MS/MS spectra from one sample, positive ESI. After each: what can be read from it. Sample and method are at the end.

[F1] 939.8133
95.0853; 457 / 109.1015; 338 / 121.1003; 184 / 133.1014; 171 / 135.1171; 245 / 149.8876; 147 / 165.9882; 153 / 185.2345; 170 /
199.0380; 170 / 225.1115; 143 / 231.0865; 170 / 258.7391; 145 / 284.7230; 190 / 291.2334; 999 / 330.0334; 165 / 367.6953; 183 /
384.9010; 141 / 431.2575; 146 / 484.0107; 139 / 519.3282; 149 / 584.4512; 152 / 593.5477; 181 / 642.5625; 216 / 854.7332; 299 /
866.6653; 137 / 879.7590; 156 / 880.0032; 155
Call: Ion formula probably C59H107N2O6+. This ion alone may not settle the call. Confidence 0.80. It comes off at 1658 s.
Peaks: 879.7590 C56H99N2O5+ | 854.7332 C55H98O6+• | 431.2575 C29H35O3+ | 291.2334 C19H31O2+ | 231.0865 C10H15O6+ | 225.1115 C12H17O4+ | 135.1171 C10H15+ | 133.1014 C10H13+ | 109.1015 C8H13+ | 95.0853 C7H11+

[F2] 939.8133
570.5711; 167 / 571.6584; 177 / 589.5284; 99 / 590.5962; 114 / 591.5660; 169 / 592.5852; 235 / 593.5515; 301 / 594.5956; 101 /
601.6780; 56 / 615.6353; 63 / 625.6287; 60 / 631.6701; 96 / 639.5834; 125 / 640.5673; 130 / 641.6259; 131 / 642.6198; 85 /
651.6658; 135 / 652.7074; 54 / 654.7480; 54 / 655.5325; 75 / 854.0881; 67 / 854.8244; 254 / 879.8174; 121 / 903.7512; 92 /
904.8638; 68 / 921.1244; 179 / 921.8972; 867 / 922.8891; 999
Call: Ion formula probably C59H107N2O6+. This ion alone may not settle the call. It comes off at 1658 s.

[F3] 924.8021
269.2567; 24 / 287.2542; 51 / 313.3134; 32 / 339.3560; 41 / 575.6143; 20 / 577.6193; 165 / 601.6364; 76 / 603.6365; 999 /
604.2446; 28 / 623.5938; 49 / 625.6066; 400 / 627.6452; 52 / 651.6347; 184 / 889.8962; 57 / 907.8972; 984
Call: Ion formula probably C59H106NO6+. It comes off at 1659 s.

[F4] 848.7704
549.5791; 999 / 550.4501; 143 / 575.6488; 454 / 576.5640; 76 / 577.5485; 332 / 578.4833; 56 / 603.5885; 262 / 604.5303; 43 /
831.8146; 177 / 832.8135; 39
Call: Ion formula probably C53H102NO6+. This scan alone may not settle the call. It comes off at 1659 s.

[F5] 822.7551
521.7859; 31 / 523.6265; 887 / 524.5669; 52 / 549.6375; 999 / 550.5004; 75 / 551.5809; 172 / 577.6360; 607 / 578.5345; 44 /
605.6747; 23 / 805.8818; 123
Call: Ion formula C51H100NO6+; adduct and structure open. This scan alone may not settle the call. It comes off at 1660 s.

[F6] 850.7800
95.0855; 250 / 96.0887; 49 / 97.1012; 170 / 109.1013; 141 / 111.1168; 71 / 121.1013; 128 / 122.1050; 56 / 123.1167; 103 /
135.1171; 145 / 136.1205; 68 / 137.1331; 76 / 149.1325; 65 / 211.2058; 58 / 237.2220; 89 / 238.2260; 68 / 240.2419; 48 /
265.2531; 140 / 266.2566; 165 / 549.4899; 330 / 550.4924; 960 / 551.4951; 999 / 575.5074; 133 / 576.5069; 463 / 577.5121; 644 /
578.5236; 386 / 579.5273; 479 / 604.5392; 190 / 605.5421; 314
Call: Ion formula probably C53H102NO6+. The selected precursor is its M+2 isotope peak. It comes off at 1661 s.

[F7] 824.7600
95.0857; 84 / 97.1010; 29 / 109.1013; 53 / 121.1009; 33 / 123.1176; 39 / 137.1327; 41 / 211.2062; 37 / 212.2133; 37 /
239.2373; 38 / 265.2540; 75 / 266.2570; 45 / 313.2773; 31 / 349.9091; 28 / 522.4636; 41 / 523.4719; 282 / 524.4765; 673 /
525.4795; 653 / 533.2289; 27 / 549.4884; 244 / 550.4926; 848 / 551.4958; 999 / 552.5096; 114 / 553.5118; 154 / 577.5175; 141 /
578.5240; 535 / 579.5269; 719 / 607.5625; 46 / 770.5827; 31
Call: Ion formula probably C51H100NO6+. The selected precursor is its M+2 isotope peak. It comes off at 1662 s.

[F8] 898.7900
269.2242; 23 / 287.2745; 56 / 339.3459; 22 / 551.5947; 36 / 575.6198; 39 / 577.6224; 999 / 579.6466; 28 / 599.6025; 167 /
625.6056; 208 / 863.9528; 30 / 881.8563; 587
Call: Ion formula probably C57H104NO6+. This scan alone may not settle the call. It comes off at 1663 s.

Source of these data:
Mass spectrometer: LTQ Velos ETD
Study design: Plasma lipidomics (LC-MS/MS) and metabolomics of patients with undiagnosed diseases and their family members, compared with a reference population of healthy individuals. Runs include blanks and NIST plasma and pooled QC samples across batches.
Run type: pooled QC
Method: LC-MS/MS lipidomics, positive mode
Project: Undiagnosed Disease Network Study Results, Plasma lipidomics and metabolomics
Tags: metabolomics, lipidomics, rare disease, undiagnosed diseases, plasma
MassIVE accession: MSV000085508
